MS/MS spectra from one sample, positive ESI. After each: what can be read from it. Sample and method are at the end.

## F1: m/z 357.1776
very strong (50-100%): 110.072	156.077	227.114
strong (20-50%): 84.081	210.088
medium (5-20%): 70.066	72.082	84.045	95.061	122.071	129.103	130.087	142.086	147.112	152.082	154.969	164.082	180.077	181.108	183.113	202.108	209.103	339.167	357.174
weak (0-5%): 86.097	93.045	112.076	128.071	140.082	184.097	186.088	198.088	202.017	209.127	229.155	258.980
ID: Best ion formula, uncertain: C15H25N4O6+. tR 2.5 min.
Fragment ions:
  70.066 C4H8N+
  72.082 C4H10N+
  84.045 C4H6NO+
  84.081 C5H10N+
  86.097 C5H12N+
  95.061 C5H7N2+
  110.072 C5H8N3+
  122.071 C6H8N3+
  129.103 C6H13N2O+
  130.087 C6H12NO2+
  142.086 C7H12NO2+
  147.112 C6H15N2O2+
  152.082 C7H10N3O+
  156.077 C6H10N3O2+
  164.082 C8H10N3O+ loss of C7H15NO5
  180.077 C8H10N3O2+ loss of C7H15NO4
  183.113 C9H15N2O2+ loss of C6H10N2O4
  184.097 C9H14NO3+ loss of C6H11N3O3
  202.108 C9H16NO4+ loss of C6H9N3O2
  210.088 C9H12N3O3+ loss of C6H13NO3
  227.114 C9H15N4O3+ loss of C6H10O3
  339.167 C15H23N4O5+ loss of H2O
  357.174 C15H25N4O6+ (precursor)

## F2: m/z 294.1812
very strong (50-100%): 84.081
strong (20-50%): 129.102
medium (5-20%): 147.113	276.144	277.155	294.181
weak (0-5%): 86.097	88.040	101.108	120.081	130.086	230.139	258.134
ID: [M+H]+ of C15H23N3O3; a weak lead is Lysylphenylalanine, NCCCCC(N)C(=O)NC(Cc1ccccc1)C(=O)O or something close to it. Likely class: Carboxylic acids and derivatives. tR 2.5 min.
Fragment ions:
  84.081 C5H10N+
  129.102 C6H13N2O+ loss of C9H11NO2
  147.113 C6H15N2O2+ loss of C9H9NO
  277.155 C15H21N2O3+ loss of NH3
  294.181 C15H24N3O3+ (precursor)
Candidates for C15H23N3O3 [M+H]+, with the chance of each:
  Lysylphenylalanine, NCCCCC(N)C(=O)NC(Cc1ccccc1)C(=O)O (0.58)
  phenylalanyllysine, NCCCCC(NC(=O)C(N)Cc1ccccc1)C(=O)O (0.06)
  other (0.36)

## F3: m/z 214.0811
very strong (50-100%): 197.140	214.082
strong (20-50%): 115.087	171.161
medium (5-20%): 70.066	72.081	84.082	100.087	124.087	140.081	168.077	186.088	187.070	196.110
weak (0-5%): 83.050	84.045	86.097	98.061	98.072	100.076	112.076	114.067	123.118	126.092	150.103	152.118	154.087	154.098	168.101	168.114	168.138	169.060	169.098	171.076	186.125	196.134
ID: Precursor loses HCN to 187.070, CO to 186.088, CH2O2 to 168.077. Low-mass fragments fit 168.077 C7H10N3O2+, 124.087 C6H10N3+, 115.087 C5H11N2O+, 100.087 C4H10N3+, 98.061 C5H8NO+, 72.081 C4H10N+, 70.066 C4H8N+. tR 2.6 min.

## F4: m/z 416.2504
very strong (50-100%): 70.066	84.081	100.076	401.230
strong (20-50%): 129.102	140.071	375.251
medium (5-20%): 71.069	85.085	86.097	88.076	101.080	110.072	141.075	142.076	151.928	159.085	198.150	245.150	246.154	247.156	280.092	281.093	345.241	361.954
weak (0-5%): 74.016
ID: Best ion formula, uncertain: C18H34N5O6+. A better scan would help confirm this. tR 2.4 min.
Fragment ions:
  70.066 C4H8N+
  84.081 C5H10N+
  86.097 C5H12N+
  88.076 C4H10NO+
  100.076 C5H10NO+
  110.072 C5H8N3+
  129.102 C6H13N2O+
  140.071 C7H10NO2+
  198.150 C11H20NO2+
  245.150 C11H21N2O4+ loss of C7H13N3O2

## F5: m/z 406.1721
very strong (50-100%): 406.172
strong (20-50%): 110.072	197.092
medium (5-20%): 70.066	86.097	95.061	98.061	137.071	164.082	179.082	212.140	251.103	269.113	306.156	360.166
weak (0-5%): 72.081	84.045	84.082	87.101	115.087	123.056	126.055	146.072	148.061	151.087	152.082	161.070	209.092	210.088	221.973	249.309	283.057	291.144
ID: Best ion formula, uncertain: C18H24N5O6+. tR 2.7 min.
Fragment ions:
  70.066 C4H8N+
  72.081 C4H10N+
  84.045 C4H6NO+
  84.082 C5H10N+
  86.097 C5H12N+
  95.061 C5H7N2+
  98.061 C5H8NO+
  110.072 C5H8N3+
  115.087 C5H11N2O+
  123.056 C6H7N2O+
  126.055 C6H8NO2+
  137.071 C7H9N2O+
  146.072 C8H8N3+
  148.061 C5H10NO4+
  151.087 C8H11N2O+
  152.082 C7H10N3O+
  164.082 C8H10N3O+
  179.082 C9H11N2O2+
  197.092 C9H13N2O3+
  209.092 C10H13N2O3+ loss of C8H11N3O3
  210.088 C9H12N3O3+ loss of C9H12N2O3
  212.140 C10H18N3O2+ loss of C8H6N2O4
  251.103 C12H15N2O4+ loss of C6H9N3O2
  269.113 C12H17N2O5+ loss of C6H7N3O
  306.156 C14H20N5O3+ loss of C4H4O3
  360.166 C17H22N5O4+ loss of CH2O2
  406.172 C18H24N5O6+ (precursor)

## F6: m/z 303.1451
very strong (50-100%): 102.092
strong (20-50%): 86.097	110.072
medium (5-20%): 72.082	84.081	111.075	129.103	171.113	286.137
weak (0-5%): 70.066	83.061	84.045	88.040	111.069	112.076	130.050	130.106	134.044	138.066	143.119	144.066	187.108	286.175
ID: Ranked ion formulas (unconfirmed): C15H19N4O3+ (84% of fragment height). The first would be C15H18N4O3 as [M+H]+. If C15H19N4O3+: fragments: 171.113 C8H15N2O2+, 129.103 C6H13N2O+, 110.072 C5H8N3+, 102.092 C5H12NO+, 86.097 C5H12N+, 84.081 C5H10N+, 72.082 C4H10N+, 70.066 C4H8N+. tR 2.4 min.

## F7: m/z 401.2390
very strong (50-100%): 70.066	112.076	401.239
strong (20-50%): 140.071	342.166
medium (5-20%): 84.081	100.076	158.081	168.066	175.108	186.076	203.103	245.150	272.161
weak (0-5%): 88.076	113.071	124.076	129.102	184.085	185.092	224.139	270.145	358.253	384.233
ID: Best ion formula, uncertain: C18H33N4O6+. tR 2.4 min.
Fragment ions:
  70.066 C4H8N+
  84.081 C5H10N+
  100.076 C5H10NO+
  112.076 C6H10NO+
  140.071 C7H10NO2+
  158.081 C7H12NO3+
  168.066 C8H10NO3+
  175.108 C7H15N2O3+
  186.076 C8H12NO4+
  203.103 C8H15N2O4+ loss of C10H18N2O2
  224.139 C11H18N3O2+ loss of C7H15NO4
  245.150 C11H21N2O4+ loss of C7H12N2O2
  272.161 C12H22N3O4+ loss of C6H11NO2
  342.166 C15H24N3O6+ loss of C3H9N
  401.239 C18H33N4O6+ (precursor)

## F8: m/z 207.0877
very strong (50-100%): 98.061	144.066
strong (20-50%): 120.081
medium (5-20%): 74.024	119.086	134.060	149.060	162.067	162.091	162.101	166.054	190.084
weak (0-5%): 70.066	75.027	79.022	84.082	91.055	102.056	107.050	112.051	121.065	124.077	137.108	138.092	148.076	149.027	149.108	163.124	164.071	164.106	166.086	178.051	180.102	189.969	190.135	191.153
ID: Low-mass fragments fit 144.066 C6H10NO3+, 98.061 C5H8NO+. tR 2.4 min.

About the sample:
MS platform: Q Exactive
Extract: PBS
Run type: medium control
Medium: SY
Title: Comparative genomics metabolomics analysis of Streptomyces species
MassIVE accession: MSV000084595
